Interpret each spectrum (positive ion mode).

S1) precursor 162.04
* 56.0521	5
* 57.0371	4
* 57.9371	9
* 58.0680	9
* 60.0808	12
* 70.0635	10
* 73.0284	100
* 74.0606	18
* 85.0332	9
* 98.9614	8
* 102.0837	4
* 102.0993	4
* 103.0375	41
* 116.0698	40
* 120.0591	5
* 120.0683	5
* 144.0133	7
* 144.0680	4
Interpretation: Unassigned. Retention 1.9 min.

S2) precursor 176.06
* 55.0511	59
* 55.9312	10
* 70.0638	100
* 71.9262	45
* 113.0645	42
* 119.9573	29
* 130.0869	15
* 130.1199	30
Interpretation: Reads as inorganic or metal-containing ion. A better scan would help confirm this. Confidence 0.78. Retention 1.9 min.

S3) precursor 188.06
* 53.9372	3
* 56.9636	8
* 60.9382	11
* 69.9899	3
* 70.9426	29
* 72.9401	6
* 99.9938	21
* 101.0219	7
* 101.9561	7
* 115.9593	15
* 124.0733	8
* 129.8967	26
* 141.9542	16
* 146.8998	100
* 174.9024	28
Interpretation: Reads as inorganic or metal-containing ion. Confidence 0.80. Retention 1.9 min.

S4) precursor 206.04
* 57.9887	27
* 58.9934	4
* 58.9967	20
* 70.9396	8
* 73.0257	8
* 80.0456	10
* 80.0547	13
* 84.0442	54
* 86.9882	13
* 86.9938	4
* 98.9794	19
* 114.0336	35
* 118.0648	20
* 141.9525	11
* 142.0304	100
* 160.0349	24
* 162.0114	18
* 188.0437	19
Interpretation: Reads as inorganic or metal-containing ion. A better scan would help confirm this. Confidence 0.78. Retention 1.9 min.

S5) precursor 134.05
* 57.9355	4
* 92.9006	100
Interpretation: Reads as inorganic or metal-containing ion. A better scan would help confirm this. Confidence 0.78. Retention 1.9 min.

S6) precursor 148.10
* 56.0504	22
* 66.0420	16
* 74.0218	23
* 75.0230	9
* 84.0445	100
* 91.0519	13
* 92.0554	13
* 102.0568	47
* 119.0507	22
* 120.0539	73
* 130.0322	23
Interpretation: Reads as inorganic or metal-containing ion. A better scan would help confirm this. Confidence 0.78. Retention 1.9 min.

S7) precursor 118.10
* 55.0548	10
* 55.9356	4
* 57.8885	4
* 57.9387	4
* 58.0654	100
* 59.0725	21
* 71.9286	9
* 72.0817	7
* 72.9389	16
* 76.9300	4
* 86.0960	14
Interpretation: Unassigned. Retention 1.9 min.

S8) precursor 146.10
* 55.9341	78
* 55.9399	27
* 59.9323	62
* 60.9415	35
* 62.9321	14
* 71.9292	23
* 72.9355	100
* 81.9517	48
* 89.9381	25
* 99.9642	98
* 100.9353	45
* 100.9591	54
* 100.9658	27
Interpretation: Reads as inorganic or metal-containing ion. A better scan would help confirm this. Confidence 0.78. Retention 1.9 min.

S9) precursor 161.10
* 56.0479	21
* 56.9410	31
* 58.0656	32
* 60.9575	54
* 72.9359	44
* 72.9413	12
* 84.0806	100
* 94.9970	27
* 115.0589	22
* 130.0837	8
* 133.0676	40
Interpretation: Reads as inorganic or metal-containing ion. A better scan would help confirm this. Confidence 0.78. Retention 1.9 min.

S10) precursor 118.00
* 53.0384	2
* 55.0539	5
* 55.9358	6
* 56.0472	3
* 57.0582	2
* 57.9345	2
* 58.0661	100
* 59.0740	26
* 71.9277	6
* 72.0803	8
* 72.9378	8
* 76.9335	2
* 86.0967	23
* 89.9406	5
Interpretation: Reads as inorganic or metal-containing ion. A better scan would help confirm this. Confidence 0.78. Retention 1.9 min.

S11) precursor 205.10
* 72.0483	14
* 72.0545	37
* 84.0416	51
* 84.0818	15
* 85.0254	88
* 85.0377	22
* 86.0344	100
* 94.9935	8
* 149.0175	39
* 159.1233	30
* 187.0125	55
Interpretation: Reads as inorganic or metal-containing ion. A better scan would help confirm this. Confidence 0.78. Retention 1.9 min.

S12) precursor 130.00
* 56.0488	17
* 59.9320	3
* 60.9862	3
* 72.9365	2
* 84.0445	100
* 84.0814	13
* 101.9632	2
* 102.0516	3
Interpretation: Reads as inorganic or metal-containing ion. A better scan would help confirm this. Confidence 0.78. Retention 1.9 min.

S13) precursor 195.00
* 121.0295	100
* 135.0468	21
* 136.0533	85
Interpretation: Reads as inorganic or metal-containing ion. A better scan would help confirm this. Confidence 0.78. Retention 1.9 min.

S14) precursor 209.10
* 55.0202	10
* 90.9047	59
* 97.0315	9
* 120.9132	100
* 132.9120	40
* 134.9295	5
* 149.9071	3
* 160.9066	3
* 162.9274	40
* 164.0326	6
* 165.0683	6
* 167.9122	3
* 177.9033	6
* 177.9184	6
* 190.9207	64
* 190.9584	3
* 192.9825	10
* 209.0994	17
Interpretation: Reads as inorganic or metal-containing ion. Confidence 0.80. Retention 1.9 min.

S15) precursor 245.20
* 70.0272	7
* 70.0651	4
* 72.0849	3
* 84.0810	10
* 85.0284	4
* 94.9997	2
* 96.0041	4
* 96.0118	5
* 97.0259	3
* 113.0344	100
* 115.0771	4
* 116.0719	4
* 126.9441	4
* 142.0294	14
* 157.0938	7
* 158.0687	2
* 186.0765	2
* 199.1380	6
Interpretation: Reads as inorganic or metal-containing ion. A better scan would help confirm this. Confidence 0.78. Retention 1.9 min.

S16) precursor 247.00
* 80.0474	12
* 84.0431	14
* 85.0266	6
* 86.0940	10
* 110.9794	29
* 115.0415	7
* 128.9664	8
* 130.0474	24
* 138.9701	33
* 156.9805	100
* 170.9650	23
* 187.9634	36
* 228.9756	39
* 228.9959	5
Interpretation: Reads as inorganic or metal-containing ion. A better scan would help confirm this. Confidence 0.78. Retention 1.9 min.

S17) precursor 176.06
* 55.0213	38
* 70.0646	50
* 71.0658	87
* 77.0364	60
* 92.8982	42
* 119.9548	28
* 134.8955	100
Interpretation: Reads as inorganic or metal-containing ion. A better scan would help confirm this. Confidence 0.78. Retention 1.9 min.

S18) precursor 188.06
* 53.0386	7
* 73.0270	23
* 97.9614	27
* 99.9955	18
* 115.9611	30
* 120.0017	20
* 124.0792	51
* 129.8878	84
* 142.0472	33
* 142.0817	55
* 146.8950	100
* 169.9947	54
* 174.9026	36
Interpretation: Reads as inorganic or metal-containing ion. A better scan would help confirm this. Confidence 0.78. Retention 1.9 min.

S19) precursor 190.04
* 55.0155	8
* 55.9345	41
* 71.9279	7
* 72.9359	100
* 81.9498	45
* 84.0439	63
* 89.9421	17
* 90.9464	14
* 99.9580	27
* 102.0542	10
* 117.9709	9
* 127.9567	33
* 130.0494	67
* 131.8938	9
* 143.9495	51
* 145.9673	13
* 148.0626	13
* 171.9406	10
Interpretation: Reads as inorganic or metal-containing ion. Confidence 0.80. Retention 1.9 min.

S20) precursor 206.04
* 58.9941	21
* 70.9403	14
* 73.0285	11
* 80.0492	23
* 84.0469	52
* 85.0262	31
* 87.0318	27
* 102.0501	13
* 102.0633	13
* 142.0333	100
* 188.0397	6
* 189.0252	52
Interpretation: Reads as inorganic or metal-containing ion. A better scan would help confirm this. Confidence 0.78. Retention 2.0 min.

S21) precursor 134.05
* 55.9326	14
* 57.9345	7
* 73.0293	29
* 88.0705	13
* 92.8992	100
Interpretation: Reads as inorganic or metal-containing ion. A better scan would help confirm this. Confidence 0.78. Retention 2.0 min.

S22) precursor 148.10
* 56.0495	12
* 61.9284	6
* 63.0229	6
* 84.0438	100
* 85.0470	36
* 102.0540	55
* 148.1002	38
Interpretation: Reads as inorganic or metal-containing ion. A better scan would help confirm this. Confidence 0.76. Retention 2.0 min.

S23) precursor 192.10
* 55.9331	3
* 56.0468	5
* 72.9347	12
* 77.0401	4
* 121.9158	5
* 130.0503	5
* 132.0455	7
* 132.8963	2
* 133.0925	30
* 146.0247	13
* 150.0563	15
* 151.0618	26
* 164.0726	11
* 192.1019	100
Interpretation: Reads as inorganic or metal-containing ion. A better scan would help confirm this. Confidence 0.78. Retention 2.0 min.

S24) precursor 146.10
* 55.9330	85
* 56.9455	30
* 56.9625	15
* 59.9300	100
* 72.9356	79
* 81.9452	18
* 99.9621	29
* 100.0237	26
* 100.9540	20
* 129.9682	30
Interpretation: Reads as inorganic or metal-containing ion. Confidence 0.80. Retention 2.0 min.

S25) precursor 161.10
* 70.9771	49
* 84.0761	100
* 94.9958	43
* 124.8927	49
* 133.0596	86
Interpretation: Reads as inorganic or metal-containing ion. A better scan would help confirm this. Confidence 0.78. Retention 2.0 min.

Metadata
Sample origin: Mus musculus
Acquired on: ABI Sciex 5600 TripleTOF
Sample: treatment: untreated control; genotype: wild type; material: serum; chromatography: Reversed phase; ACQUITY UPLC BEH C18 (100 x 2.1mm,1.7um)
Dataset: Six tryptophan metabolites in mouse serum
